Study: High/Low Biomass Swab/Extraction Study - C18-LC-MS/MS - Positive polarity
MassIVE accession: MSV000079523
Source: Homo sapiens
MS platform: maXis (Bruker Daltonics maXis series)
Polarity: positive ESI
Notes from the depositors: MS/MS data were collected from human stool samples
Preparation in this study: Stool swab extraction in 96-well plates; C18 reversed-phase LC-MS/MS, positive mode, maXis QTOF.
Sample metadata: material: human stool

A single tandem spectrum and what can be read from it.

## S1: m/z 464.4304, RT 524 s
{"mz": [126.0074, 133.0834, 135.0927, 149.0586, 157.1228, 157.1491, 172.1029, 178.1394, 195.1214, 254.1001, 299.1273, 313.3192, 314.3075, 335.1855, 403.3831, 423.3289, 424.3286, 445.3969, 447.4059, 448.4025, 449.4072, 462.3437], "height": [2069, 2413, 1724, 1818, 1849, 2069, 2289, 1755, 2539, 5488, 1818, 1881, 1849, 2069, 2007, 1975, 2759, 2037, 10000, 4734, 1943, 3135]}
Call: Losses from the precursor: NH3 to 447.4059.
